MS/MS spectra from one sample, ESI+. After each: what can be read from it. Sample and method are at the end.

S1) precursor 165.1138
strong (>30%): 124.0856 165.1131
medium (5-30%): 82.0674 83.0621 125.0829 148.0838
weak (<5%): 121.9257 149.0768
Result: Best ion formula, uncertain: C8H13N4+. A better scan would help confirm this. Observed at 594 s.
Peak formulas, by exact mass: 165.1131 C8H13N4+ (precursor) | 125.0829 C5H9N4+ | 124.0856 C6H10N3+

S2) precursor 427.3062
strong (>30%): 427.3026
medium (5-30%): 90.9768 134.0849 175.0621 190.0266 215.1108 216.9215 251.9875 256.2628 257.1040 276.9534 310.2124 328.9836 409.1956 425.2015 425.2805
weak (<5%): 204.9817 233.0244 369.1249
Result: Best ion formula, uncertain: C25H39N4O2+. A better scan would help confirm this. Observed at 595 s.

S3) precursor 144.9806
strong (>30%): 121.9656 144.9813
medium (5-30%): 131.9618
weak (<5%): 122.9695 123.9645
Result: Reads as inorganic or metal-containing ion. Observed at 599 s.

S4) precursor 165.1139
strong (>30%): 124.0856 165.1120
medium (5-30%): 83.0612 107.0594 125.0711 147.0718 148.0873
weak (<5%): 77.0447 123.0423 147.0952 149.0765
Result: Best ion formula, uncertain: C8H13N4+. A better scan would help confirm this. Observed at 600 s.

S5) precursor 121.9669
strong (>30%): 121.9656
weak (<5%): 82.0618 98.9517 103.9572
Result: Reads as inorganic or metal-containing ion. Observed at 600 s.

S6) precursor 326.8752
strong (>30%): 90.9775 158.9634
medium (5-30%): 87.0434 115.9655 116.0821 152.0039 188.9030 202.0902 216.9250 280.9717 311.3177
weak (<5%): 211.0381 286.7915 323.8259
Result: Likely salt cluster ion: C2H4O4Cl2F3Na3K+. Observed at 601 s.

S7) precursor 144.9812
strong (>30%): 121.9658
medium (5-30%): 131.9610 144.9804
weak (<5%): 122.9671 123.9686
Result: Reads as inorganic or metal-containing ion. Observed at 602 s.

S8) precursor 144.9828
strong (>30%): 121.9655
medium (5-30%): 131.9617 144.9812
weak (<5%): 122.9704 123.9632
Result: Reads as inorganic or metal-containing ion. Observed at 603 s.

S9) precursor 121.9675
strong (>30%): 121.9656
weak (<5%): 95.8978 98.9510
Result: Reads as inorganic or metal-containing ion. A better scan would help confirm this. Observed at 609 s.

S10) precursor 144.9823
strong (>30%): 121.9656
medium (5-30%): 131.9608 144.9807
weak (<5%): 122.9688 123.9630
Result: Reads as inorganic or metal-containing ion. Observed at 609 s.

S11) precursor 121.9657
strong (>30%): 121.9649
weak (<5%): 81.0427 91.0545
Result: Reads as inorganic or metal-containing ion. A better scan would help confirm this. Observed at 610 s.

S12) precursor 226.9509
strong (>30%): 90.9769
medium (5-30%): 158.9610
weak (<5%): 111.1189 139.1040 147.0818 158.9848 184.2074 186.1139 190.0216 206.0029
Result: Likely salt cluster ion: C3H3O6Na4+. Observed at 611 s.

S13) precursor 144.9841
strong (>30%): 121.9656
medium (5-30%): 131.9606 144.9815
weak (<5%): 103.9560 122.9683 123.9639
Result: Best ion formula, uncertain: C5H2N2NaS+. A better scan would help confirm this. Some main peaks are unassigned, so the spectrum may be mixed. Observed at 614 s.

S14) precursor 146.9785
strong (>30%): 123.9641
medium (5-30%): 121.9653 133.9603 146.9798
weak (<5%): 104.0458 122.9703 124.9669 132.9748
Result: Reads as inorganic or metal-containing ion. Observed at 618 s.

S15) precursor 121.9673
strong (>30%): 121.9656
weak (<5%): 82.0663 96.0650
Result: Reads as inorganic or metal-containing ion. A better scan would help confirm this. Observed at 620 s.

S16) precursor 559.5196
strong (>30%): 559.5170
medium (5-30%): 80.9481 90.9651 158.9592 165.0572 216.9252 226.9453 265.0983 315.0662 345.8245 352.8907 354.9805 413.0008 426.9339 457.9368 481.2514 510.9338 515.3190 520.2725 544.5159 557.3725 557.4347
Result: Best ion formula, uncertain: C34H68N2NaO2+. Another ion of the same compound would help confirm this. Observed at 625 s.

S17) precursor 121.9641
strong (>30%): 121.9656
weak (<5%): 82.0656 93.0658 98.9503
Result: Reads as inorganic or metal-containing ion. A better scan would help confirm this. Observed at 626 s.

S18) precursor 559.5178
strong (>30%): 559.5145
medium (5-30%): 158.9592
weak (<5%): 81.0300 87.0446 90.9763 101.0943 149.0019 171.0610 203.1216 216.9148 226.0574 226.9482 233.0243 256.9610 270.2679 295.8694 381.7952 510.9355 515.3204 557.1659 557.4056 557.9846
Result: Best ion formula, uncertain: C34H68N2NaO2+. Another ion of the same compound would help confirm this. Observed at 627 s.

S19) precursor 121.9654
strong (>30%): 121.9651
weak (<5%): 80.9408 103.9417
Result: Reads as inorganic or metal-containing ion. A better scan would help confirm this. Observed at 627 s.

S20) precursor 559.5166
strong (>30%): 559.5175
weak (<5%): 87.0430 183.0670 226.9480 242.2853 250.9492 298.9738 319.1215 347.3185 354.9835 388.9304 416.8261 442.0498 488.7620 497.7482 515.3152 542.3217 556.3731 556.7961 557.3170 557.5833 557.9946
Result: Best ion formula, uncertain: C34H68N2NaO2+. Another ion of the same compound would help confirm this. Observed at 628 s.

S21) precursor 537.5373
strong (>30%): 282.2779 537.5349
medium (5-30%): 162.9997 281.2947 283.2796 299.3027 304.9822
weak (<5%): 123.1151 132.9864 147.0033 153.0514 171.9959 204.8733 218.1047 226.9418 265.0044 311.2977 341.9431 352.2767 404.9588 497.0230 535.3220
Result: Tentatively N-[2-(hexadecanoylamino)ethyl]hexadecanamide, CCCCCCCCCCCCCCCC(=O)NCCNC(=O)CCCCCCCCCCCCCCC or a related isomer (C34H68N2O2, [M+H]+). Class: Fatty Acyls. Observed at 628 s.
Candidates for C34H68N2O2 [M+H]+, with the chance of each: N-[2-(hexadecanoylamino)ethyl]hexadecanamide, CCCCCCCCCCCCCCCC(=O)NCCNC(=O)CCCCCCCCCCCCCCC, p=66% | none of these, p=34%
Peak formulas, by exact mass: 537.5349 C34H69N2O2+ (precursor) | 282.2779 C18H36NO+ | 281.2947 C18H37N2+

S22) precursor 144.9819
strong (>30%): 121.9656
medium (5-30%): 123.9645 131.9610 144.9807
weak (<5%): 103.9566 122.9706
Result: Reads as inorganic or metal-containing ion. Observed at 629 s.

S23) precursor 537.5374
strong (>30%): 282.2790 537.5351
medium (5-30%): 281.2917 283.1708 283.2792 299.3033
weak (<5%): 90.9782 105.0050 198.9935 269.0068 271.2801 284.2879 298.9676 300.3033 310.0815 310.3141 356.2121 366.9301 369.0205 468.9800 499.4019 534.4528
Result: C34H69N2O2+; most likely C34H68N2O2 as [M+H]+. No structure assigned. A better scan would help confirm this. Observed at 629 s.
Candidates for C34H68N2O2 [M+H]+, with the chance of each: N-[2-(hexadecanoylamino)ethyl]hexadecanamide, CCCCCCCCCCCCCCCC(=O)NCCNC(=O)CCCCCCCCCCCCCCC, p=45% | none of these, p=55%
Peak formulas, by exact mass: 537.5351 C34H69N2O2+ (precursor) | 299.3033 C18H39N2O+ | 282.2790 C18H36NO+

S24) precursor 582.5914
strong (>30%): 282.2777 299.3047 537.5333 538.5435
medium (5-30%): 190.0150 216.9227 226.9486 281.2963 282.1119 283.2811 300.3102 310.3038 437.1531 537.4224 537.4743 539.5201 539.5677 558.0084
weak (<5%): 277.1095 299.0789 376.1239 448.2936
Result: Likely N-[2-(hexadecanoylamino)ethyl]octadecanamide, CCCCCCCCCCCCCCCCCC(=O)NCCNC(=O)CCCCCCCCCCCCCCC or a close isomer (C36H72N2O2, [M+NH4]+). Observed at 630 s.
Candidates for C36H72N2O2 [M+NH4]+, with the chance of each: N-[2-(hexadecanoylamino)ethyl]octadecanamide, CCCCCCCCCCCCCCCCCC(=O)NCCNC(=O)CCCCCCCCCCCCCCC, p=71% | none of these, p=29%
Peak formulas, by exact mass: 537.5333 C34H69N2O2+ | 299.3047 C18H39N2O+ | 282.2777 C18H36NO+ | 281.2963 C18H37N2+

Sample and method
Instrument: maXis
Study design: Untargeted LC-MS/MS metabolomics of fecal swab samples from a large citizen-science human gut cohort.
Run type: blank
Study: AmericanGut3K dataset
